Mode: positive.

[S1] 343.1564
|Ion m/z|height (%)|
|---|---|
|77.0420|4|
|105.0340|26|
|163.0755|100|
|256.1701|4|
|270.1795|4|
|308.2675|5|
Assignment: Tentative composition C20H23O5+. Another ion of the same compound would help confirm this. Confidence 0.51. tR 0.9 min.
Fragment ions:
  163.0755 = C10H11O2+
  105.0340 = C7H5O+

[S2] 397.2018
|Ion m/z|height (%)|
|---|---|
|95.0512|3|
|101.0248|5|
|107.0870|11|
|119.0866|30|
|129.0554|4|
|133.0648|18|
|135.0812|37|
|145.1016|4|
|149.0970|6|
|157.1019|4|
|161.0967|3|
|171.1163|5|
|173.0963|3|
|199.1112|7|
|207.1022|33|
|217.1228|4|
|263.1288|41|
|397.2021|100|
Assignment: Tentative composition C24H29O5+. Confidence 0.58. tR 1.1 min.
Fragment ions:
  397.2021 = C24H29O5+ precursor
  263.1288 = C15H19O4+
  217.1228 = C14H17O2+
  207.1022 = C12H15O3+
  199.1112 = C14H15O+
  173.0963 = C12H13O+
  171.1163 = C13H15+
  161.0967 = C11H13O+
  157.1019 = C12H13+
  149.0970 = C10H13O+
  145.1016 = C11H13+
  135.0812 = C9H11O+
  133.0648 = C9H9O+
  129.0554 = C6H9O3+
  119.0866 = C9H11+
Structure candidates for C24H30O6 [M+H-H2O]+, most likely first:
  0.10 Dimethyldibenzylidene sorbitol, Cc1ccc(C2OC3COC(c4ccc(C)c(C)c4)OC3C(C(O)CO)O2)cc1C
  0.03 Cc1cc(C)cc(C2OC3COC(c4cc(C)cc(C)c4)OC3C(C(O)CO)O2)c1
  0.87 not listed

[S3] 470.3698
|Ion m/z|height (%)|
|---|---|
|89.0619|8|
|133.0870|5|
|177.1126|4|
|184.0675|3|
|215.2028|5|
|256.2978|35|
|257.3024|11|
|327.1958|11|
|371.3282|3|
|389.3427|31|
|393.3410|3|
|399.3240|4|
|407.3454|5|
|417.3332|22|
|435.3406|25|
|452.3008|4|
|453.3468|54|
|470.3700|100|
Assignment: Tentative composition C23H52NO8+. This scan alone may not settle the call. tR 1.0 min.

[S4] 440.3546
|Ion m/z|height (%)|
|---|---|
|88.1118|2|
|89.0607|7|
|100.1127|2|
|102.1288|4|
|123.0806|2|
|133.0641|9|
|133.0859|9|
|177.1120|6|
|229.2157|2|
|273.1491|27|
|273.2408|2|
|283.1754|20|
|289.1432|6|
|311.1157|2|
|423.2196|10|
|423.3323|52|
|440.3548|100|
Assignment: Fragments with one fitting formula: 102.1288 C6H16N+, 89.0607 C4H9O2+. tR 1.1 min.

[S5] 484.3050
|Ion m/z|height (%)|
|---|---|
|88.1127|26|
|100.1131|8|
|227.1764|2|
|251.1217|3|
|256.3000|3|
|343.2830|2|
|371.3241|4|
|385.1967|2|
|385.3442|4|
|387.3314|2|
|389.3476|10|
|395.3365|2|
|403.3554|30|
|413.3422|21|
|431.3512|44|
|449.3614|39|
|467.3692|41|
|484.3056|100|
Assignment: Fragments with one fitting formula: 100.1131 C6H14N+, 88.1127 C5H14N+. tR 0.9 min.

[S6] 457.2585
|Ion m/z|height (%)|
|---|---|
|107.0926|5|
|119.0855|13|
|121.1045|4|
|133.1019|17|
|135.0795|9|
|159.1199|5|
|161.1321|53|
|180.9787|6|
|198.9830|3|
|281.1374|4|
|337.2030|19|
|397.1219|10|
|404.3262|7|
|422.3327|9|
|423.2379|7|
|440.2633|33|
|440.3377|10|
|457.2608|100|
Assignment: Tentative composition C25H34FN4O3+. This scan alone may not settle the call. Confidence 0.51. tR 0.9 min.
Fragment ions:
  457.2608 = C25H34FN4O3+ precursor
  423.2379 = C24H31N4O3+ (CH3F lost)
  161.1321 = C12H17+
  119.0855 = C9H11+

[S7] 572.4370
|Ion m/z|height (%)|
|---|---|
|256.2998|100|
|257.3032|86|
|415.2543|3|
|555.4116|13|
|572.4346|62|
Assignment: Tentative composition C28H62NO10+. This scan alone may not settle the call. Confidence 0.75. tR 1.1 min.
Fragment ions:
  572.4346 = C28H62NO10+ precursor
  555.4116 = C28H59O10+ (NH3 lost)
  256.2998 = C17H38N+

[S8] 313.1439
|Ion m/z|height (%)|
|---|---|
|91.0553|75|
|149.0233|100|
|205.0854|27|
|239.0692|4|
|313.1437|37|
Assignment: Likely Benzyl butyl phthalate, CCCCOC(=O)c1ccccc1C(=O)OCc1ccccc1 or a close isomer (C19H20O4, [M+H]+). Confidence 0.81. tR 1.0 min.
Fragment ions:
  313.1437 = C19H21O4+ precursor
  205.0854 = C12H13O3+
  149.0233 = C8H5O3+
  91.0553 = C7H7+
Structure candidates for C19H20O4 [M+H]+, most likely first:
  0.45 Benzyl butyl phthalate, CCCCOC(=O)c1ccccc1C(=O)OCc1ccccc1
  0.55 not listed

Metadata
Run type: pooled QC
Method: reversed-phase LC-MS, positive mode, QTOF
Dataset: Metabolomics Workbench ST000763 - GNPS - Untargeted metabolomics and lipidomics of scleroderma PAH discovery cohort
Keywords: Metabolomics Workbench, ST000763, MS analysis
